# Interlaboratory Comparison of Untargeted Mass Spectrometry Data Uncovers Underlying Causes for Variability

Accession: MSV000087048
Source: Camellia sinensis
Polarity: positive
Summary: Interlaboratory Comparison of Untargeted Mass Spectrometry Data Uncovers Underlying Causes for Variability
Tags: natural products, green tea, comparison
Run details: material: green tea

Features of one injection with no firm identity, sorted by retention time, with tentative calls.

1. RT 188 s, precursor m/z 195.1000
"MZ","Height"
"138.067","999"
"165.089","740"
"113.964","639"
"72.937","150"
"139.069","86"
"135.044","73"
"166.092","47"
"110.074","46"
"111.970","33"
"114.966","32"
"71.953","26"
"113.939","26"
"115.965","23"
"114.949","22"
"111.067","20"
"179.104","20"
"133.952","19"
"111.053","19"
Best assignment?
Tentative composition C11H15O3+. This scan alone may not settle the call.

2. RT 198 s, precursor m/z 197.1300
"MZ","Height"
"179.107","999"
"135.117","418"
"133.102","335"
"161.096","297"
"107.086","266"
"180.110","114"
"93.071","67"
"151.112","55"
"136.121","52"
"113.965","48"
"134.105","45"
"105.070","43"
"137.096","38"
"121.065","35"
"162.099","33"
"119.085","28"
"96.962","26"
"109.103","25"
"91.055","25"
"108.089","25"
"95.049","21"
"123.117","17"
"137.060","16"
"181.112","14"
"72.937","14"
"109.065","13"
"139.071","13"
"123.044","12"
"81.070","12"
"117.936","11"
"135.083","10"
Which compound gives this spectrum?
Tentative composition C10H17N2O2+.

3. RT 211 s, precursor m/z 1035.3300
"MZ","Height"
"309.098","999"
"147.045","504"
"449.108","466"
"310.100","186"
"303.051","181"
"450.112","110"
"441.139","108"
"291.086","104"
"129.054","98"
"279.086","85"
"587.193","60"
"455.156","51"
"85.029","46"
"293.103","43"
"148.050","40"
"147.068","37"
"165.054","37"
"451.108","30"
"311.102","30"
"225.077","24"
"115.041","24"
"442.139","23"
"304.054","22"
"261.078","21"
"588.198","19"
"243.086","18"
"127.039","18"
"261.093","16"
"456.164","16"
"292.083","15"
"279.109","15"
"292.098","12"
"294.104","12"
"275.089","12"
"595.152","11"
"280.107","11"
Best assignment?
Tentative composition C48H59O25+.
Peak formulas, by exact mass: 85.029 = C4H5O2+; 129.054 = C6H9O3+; 147.045 = C9H7O2+; 279.086 = C14H15O6+; 291.086 = C15H15O6+; 293.103 = C15H17O6+; 303.051 = C15H11O7+; 309.098 = C15H17O7+; 441.139 = C20H25O11+; 449.108 = C21H21O11+
